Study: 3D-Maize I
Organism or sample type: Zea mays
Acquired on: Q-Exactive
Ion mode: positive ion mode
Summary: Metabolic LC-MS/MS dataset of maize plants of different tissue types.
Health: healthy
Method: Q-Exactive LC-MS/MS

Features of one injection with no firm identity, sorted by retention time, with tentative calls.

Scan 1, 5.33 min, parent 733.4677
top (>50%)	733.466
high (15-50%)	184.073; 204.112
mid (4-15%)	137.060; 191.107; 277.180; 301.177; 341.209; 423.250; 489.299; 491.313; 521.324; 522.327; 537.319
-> No confident formula. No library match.

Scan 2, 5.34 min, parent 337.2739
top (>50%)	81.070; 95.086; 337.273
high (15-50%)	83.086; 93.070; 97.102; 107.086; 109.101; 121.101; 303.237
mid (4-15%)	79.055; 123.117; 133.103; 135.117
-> Ion C21H37O3+, likely [M+H-H2O]+ of C21H38O4; structure open. Confidence 0.87.
Peaks:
337.273 = C21H37O3+ precursor
135.117 = C10H15+
123.117 = C9H15+
121.101 = C9H13+
109.101 = C8H13+
107.086 = C8H11+
97.102 = C7H13+
95.086 = C7H11+
93.070 = C7H9+
83.086 = C6H11+
81.070 = C6H9+
79.055 = C6H7+

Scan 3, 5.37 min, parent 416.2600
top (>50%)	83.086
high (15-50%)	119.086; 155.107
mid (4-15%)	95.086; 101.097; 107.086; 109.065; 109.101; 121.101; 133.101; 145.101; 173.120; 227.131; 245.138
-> Small ions: 145.101 C11H13+, 133.101 C10H13+, 121.101 C9H13+, 119.086 C9H11+, 109.101 C8H13+, 109.065 C7H9O+, 107.086 C8H11+, 101.097 C6H13O+, 95.086 C7H11+, 83.086 C6H11+. Candidate ion formulas, none certain: C28H34NO2+ (91% of fragment height). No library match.

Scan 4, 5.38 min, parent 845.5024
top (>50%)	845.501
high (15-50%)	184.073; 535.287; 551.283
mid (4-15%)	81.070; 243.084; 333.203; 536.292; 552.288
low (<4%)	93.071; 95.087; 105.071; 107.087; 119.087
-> Small ions: 81.070 C6H9+. No confident formula. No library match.

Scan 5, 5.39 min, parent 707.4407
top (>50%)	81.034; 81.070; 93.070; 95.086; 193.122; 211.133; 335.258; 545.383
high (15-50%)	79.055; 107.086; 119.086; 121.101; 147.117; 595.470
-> Small ions: 147.117 C11H15+, 121.101 C9H13+, 119.086 C9H11+, 107.086 C8H11+, 95.086 C7H11+, 93.070 C7H9+, 81.070 C6H9+, 81.034 C5H5O+, 79.055 C6H7+. No confident formula. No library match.

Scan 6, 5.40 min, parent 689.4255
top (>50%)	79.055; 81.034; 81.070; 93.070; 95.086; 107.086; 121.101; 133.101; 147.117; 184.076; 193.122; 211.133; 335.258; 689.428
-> Candidate ion formulas, none certain: C39H61O10+ (94% of fragment height). If right, neutral C39H60O10, [M+H]+. Assuming C39H61O10+: fragment formulas: 335.258 C21H35O3+, 211.133 C12H19O3+, 193.122 C12H17O2+, 147.117 C11H15+, 133.101 C10H13+, 121.101 C9H13+, 107.086 C8H11+, 95.086 C7H11+, 93.070 C7H9+, 81.070 C6H9+, 81.034 C5H5O+, 79.055 C6H7+. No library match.

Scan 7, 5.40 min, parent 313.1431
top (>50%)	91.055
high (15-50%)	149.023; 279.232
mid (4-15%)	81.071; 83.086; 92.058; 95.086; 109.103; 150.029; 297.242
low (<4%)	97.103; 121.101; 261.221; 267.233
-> Tentatively Benzyl butyl phthalate, CCCCOC(=O)c1ccccc1C(=O)OCc1ccccc1 or a related isomer (C19H20O4, [M+H]+). Class: Benzene and substituted derivatives. This scan alone may not settle the call. Confidence 0.67.
Peaks:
149.023 = C8H5O3+
95.086 = C7H11+
91.055 = C7H7+
83.086 = C6H11+
Candidates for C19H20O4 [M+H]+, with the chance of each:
0.67 Benzyl butyl phthalate, CCCCOC(=O)c1ccccc1C(=O)OCc1ccccc1
0.33 none of these

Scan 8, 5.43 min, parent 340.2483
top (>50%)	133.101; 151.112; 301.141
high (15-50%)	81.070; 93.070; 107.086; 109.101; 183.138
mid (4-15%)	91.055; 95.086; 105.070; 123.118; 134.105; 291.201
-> Ion C19H34NO4+, likely [M+NH4]+ of C19H30O4; structure open. Confidence 0.96.
Peaks:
183.138 = C11H19O2+
151.112 = C10H15O+
133.101 = C10H13+
109.101 = C8H13+
107.086 = C8H11+
105.070 = C8H9+
95.086 = C7H11+
93.070 = C7H9+
91.055 = C7H7+
81.070 = C6H9+
